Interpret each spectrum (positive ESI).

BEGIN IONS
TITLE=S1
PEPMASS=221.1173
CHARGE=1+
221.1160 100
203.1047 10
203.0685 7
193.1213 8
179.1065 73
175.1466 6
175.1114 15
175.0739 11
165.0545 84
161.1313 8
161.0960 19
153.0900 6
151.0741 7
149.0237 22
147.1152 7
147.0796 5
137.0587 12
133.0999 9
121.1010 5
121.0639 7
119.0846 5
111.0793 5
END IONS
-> Likely formula C13H16O3 ([M+H]+, ion C13H17O3+). (p = 0.76). Eluted at 15 s.
Peak assignments: 111.0793 C7H11O+; 119.0846 C9H11+; 121.0639 C8H9O+; 121.1010 C9H13+; 137.0587 C8H9O2+ (loss of C5H8O); 147.0796 C10H11O+ (loss of C3H6O2); 149.0237 C8H5O3+ (loss of C5H12); 153.0900 C9H13O2+ (loss of C4H4O); 161.0960 C11H13O+ (loss of C2H4O2); 165.0545 C9H9O3+ (loss of C4H8); 175.1114 C12H15O+ (loss of CH2O2); 179.1065 C11H15O2+ (loss of C2H2O); 193.1213 C12H17O2+ (loss of CO); 221.1160 C13H17O3+ (precursor)

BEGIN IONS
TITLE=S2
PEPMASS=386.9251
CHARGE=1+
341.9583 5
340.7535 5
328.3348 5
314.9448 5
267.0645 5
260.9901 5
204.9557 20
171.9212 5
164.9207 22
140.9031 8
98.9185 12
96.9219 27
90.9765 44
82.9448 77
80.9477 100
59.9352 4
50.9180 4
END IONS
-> Likely inorganic or metal-containing ion. (p = 0.80). Eluted at 45 s.

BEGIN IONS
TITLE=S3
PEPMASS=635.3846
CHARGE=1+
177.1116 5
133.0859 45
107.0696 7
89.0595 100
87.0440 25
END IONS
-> [M+H]+ of C28H58O15; probably HO-PEG14-OH, OCCOCCOCCOCCOCCOCCOCCOCCOCCOCCOCCOCCOCCOCCO or a near isomer. (p = 0.79). Eluted at 394 s.
Ranked candidates for C28H58O15 [M+H]+: HO-PEG14-OH, OCCOCCOCCOCCOCCOCCOCCOCCOCCOCCOCCOCCOCCOCCO, p=40%; not listed, p=60%
Peak assignments: 87.0440 C4H7O2+; 89.0595 C4H9O2+; 107.0696 C4H11O3+; 133.0859 C6H13O3+; 177.1116 C8H17O4+

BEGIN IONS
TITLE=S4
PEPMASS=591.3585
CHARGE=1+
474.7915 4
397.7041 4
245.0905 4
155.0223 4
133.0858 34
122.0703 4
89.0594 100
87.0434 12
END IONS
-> Tentatively HO-PEG13-OH, OCCOCCOCCOCCOCCOCCOCCOCCOCCOCCOCCOCCOCCO (C26H54O14, [M+H]+). Another ion of the same compound would help confirm this. (p = 0.56). Eluted at 398 s.
Peak assignments: 87.0434 C4H7O2+; 89.0594 C4H9O2+; 133.0858 C6H13O3+

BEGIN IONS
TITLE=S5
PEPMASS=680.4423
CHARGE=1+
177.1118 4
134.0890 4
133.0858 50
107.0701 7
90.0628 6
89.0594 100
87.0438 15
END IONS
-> Likely formula C30H62O15 ([M+NH4]+, ion C30H66NO15+). (p = 0.87). Eluted at 398 s.
Ranked candidates for C30H62O15 [M+NH4]+: CCOCCOCCOCCOCCOCCOCCOCCOCCOCCOCCOCCOCCOCCOCCO, p=43%; OCCOCCOCCOCCOCCOCCOCCCCOCCOCCOCCOCCOCCOCCOCCO, p=17%; not listed, p=40%
Peak assignments: 87.0438 C4H7O2+; 89.0594 C4H9O2+; 107.0701 C4H11O3+; 133.0858 C6H13O3+; 177.1118 C8H17O4+

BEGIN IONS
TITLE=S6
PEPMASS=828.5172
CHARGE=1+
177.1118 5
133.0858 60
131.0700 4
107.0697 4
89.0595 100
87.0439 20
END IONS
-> Tentatively OCCOCCOCCOCCOCCOCCOCCOCCOCCOCCOCCOCCOCCOCCOCCOCCOCCOCCO (C36H74O19, [M+NH4]+). (p = 0.70). Eluted at 490 s.
Ranked candidates for C36H74O19 [M+NH4]+: OCCOCCOCCOCCOCCOCCOCCOCCOCCOCCOCCOCCOCCOCCOCCOCCOCCOCCO, p=70%; not listed, p=30%
Peak assignments: 87.0439 C4H7O2+; 89.0595 C4H9O2+; 107.0697 C4H11O3+; 131.0700 C6H11O3+; 133.0858 C6H13O3+; 177.1118 C8H17O4+

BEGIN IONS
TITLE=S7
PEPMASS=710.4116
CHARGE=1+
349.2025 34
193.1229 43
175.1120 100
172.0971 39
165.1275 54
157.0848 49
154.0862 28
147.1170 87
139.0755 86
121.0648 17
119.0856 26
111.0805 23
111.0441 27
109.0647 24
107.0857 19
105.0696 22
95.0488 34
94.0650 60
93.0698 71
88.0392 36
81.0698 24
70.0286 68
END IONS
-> Ion formula probably C37H60NO12+. (p = 0.82). Eluted at 517 s.
Peak assignments: 70.0286 C3H4NO+; 81.0698 C6H9+; 88.0392 C3H6NO2+; 93.0698 C7H9+; 94.0650 C6H8N+; 95.0488 C6H7O+; 105.0696 C8H9+; 107.0857 C8H11+; 109.0647 C7H9O+; 111.0441 C6H7O2+; 111.0805 C7H11O+; 119.0856 C9H11+; 121.0648 C8H9O+; 139.0755 C8H11O2+; 147.1170 C11H15+; 154.0862 C8H12NO2+; 157.0848 C8H13O3+; 165.1275 C11H17O+; 172.0971 C8H14NO3+; 175.1120 C12H15O+; 193.1229 C12H17O2+; 349.2025 C23H27NO2+•

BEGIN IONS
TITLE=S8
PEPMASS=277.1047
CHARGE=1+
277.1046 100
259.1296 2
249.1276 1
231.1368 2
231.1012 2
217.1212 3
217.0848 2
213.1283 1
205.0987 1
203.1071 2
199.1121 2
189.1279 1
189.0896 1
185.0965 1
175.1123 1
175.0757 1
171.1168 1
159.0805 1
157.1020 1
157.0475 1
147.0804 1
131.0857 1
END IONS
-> Likely calcium adduct ion: CaC13H21N2S+. (p = 0.51). Eluted at 522 s.

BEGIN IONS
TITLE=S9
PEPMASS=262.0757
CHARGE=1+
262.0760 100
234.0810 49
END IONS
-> Ion formula probably C11H12N5OS+. (p = 0.68). Eluted at 541 s.
Peak assignments: 234.0810 C10H12N5S+ (loss of CO); 262.0760 C11H12N5OS+ (precursor)

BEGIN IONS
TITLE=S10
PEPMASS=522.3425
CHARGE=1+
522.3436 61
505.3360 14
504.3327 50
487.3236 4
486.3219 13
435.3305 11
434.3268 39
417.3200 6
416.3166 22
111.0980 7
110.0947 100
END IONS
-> Ion formula probably C29H48NO7+. (p = 0.70). Eluted at 590 s.
Peak assignments: 416.3166 C26H42NO3+; 434.3268 C26H44NO4+ (loss of C3H4O3); 486.3219 C29H44NO5+ (loss of 2 H2O); 504.3327 C29H46NO6+ (loss of H2O); 522.3436 C29H48NO7+ (precursor)

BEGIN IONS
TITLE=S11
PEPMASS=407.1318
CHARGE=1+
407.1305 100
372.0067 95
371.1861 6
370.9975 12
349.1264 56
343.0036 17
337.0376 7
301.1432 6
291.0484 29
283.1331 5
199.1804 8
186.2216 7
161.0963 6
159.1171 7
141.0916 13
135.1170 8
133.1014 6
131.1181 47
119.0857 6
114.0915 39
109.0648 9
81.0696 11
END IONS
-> Ion formula probably C18H24NaO9+. A better scan would help confirm this. Eluted at 633 s.

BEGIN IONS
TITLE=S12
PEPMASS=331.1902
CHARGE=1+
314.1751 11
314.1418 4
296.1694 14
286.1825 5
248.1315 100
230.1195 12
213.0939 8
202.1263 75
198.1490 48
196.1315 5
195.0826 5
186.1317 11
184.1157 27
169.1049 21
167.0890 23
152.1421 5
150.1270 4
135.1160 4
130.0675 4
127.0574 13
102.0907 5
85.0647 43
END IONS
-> Ion formula C20H27O4+; adduct and structure open. A better scan would help confirm this. Some main peaks are unassigned, so the spectrum may be mixed. Eluted at 664 s.

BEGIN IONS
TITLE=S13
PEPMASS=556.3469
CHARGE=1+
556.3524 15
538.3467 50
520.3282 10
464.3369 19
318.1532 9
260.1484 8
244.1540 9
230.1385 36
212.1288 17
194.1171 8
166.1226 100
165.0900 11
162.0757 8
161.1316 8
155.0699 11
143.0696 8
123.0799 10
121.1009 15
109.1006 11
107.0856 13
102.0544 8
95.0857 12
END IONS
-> Ion formula probably C29H50NO9+. A better scan would help confirm this. (p = 0.89). Eluted at 665 s.
Peak assignments: 95.0857 C7H11+; 102.0544 C4H8NO2+; 107.0856 C8H11+; 109.1006 C8H13+; 121.1009 C9H13+; 123.0799 C8H11O+; 143.0696 C7H11O3+; 155.0699 C8H11O3+; 161.1316 C12H17+; 162.0757 C6H12NO4+; 165.0900 C10H13O2+; 166.1226 C10H16NO+; 194.1171 C11H16NO2+; 212.1288 C11H18NO3+; 230.1385 C11H20NO4+; 244.1540 C12H22NO4+; 260.1484 C12H22NO5+; 464.3369 C27H46NO5+ (loss of C2H4O4); 556.3524 C29H50NO9+ (precursor)

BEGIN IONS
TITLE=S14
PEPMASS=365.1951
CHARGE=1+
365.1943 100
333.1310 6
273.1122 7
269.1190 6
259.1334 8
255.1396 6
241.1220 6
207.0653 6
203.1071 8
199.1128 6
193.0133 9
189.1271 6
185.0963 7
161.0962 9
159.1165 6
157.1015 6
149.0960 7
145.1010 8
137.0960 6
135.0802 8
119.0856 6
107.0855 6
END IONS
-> Ion formula probably C20H29O6+. Possibly formed in the source. (p = 0.79). Eluted at 678 s.
Peak assignments: 107.0855 C8H11+; 119.0856 C9H11+; 135.0802 C9H11O+; 137.0960 C9H13O+; 145.1010 C11H13+; 149.0960 C10H13O+; 157.1015 C12H13+; 159.1165 C12H15+; 161.0962 C11H13O+; 185.0963 C13H13O+; 189.1271 C13H17O+; 193.0133 C9H5O5+; 203.1071 C13H15O2+; 207.0653 C11H11O4+; 259.1334 C16H19O3+; 365.1943 C20H29O6+ (precursor)

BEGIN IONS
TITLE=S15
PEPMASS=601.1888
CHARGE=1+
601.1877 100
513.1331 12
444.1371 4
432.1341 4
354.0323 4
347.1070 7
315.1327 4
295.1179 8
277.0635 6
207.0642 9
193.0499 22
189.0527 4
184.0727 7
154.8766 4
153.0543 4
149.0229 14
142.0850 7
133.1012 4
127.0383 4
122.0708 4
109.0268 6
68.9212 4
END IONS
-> Ion formula probably C28H34NaO13+. A better scan would help confirm this. (p = 0.81). Eluted at 720 s.
Peak assignments: 109.0268 C4H6NaO2+; 127.0383 C6H7O3+; 133.1012 C10H13+; 149.0229 C8H5O3+; 153.0543 C8H9O3+; 184.0727 C9H12O4+•; 189.0527 C9H10NaO3+; 193.0499 C10H9O4+; 207.0642 C11H11O4+; 295.1179 C15H19O6+; 444.1371 C21H25NaO9+•; 601.1877 C28H34NaO13+ (precursor)

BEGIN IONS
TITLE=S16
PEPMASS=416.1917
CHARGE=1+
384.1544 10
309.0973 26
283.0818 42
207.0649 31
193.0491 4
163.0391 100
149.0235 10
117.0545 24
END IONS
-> Likely formula C19H26O9 ([M+NH4]+, ion C19H30NO9+). (p = 0.86). Eluted at 741 s.
Peak assignments: 117.0545 C5H9O3+; 149.0235 C8H5O3+; 163.0391 C9H7O3+; 193.0491 C10H9O4+; 207.0649 C11H11O4+; 283.0818 C13H15O7+

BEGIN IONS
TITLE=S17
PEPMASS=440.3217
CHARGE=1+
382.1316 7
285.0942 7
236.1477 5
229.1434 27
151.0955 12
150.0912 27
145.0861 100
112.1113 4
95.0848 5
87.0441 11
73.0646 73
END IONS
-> Ion formula probably C21H46NO8+. (p = 0.84). Eluted at 752 s.
Peak assignments: 73.0646 C4H9O+; 87.0441 C4H7O2+; 95.0848 C7H11+; 145.0861 C7H13O3+; 150.0912 C9H12NO+; 229.1434 C12H21O4+

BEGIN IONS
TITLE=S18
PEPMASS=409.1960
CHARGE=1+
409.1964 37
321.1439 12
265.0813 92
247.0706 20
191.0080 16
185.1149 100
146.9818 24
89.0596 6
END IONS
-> Tentatively bis[2-(2-butoxyethoxy)ethyl] hydrogen phosphate, CCCCOCCOCCOP(=O)(O)OCCOCCOCCCC (C16H35O8P, [M+Na]+). (p = 0.69). Eluted at 809 s.
Ranked candidates for C16H35O8P [M+Na]+: bis[2-(2-butoxyethoxy)ethyl] hydrogen phosphate, CCCCOCCOCCOP(=O)(O)OCCOCCOCCCC, p=69%; not listed, p=31%
Peak assignments: 89.0596 C4H9O2+; 146.9818 C2H5NaO4P+; 185.1149 C8H18NaO3+; 191.0080 C4H9NaO5P+; 247.0706 C8H17NaO5P+; 265.0813 C8H19NaO6P+; 321.1439 C12H27NaO6P+ (loss of C4H8O2); 409.1964 C16H35NaO8P+ (precursor)

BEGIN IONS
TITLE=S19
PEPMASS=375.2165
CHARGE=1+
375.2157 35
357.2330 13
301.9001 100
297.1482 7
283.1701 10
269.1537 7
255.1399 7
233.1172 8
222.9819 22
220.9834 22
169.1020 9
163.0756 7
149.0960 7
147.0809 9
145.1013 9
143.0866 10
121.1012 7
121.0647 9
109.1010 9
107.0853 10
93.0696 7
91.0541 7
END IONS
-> Likely formula C22H30O5 ([M+H]+, ion C22H31O5+). Some main peaks are unassigned, so the spectrum may be mixed. Eluted at 863 s.

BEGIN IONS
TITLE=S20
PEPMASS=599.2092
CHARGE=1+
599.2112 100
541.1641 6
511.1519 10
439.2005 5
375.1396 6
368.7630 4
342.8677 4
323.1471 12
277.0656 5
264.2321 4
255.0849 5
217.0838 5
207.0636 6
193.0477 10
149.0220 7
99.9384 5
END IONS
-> Ion formula C29H36NaO12+; adduct and structure open. A better scan would help confirm this. Eluted at 901 s.

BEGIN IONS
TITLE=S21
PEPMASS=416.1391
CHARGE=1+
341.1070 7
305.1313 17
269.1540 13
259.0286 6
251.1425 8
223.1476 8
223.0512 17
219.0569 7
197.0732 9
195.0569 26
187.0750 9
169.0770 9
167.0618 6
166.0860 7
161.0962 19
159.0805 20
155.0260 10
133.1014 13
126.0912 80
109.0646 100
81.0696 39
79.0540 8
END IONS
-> Ion formula probably C20H28Cl2NO4+. (p = 0.62). Eluted at 903 s.
Peak assignments: 79.0540 C6H7+; 81.0696 C6H9+; 109.0646 C7H9O+; 126.0912 C7H12NO+; 133.1014 C10H13+; 155.0260 C8H8ClO+; 159.0805 C11H11O+; 161.0962 C11H13O+; 166.0860 C9H12NO2+; 167.0618 C10H12Cl+; 169.0770 C10H14Cl+; 187.0750 C12H11O2+; 195.0569 C11H12ClO+; 197.0732 C11H14ClO+; 219.0569 C13H12ClO+; 223.0512 C12H12ClO2+; 223.1476 C17H19+; 251.1425 C18H19O+; 259.0286 C12H13Cl2O2+; 269.1540 C18H21O2+; 341.1070 C18H23Cl2O2+ (loss of C2H5NO2)

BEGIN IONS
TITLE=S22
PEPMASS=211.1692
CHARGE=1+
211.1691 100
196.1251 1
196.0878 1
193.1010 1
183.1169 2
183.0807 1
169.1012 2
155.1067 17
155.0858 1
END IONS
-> Likely formula C13H22O2 ([M+H]+, ion C13H23O2+). (p = 0.83). Eluted at 904 s.
Peak assignments: 155.1067 C9H15O2+ (loss of C4H8); 211.1691 C13H23O2+ (precursor)

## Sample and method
Source given for the study: environmental samples
Acquired on: Q Exactive
Preparation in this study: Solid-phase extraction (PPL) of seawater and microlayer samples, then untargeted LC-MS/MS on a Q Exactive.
Sample: extract: solid-phase extraction (PPL); material: dissolved organic matter; setting: seaspray mesocosm
Project: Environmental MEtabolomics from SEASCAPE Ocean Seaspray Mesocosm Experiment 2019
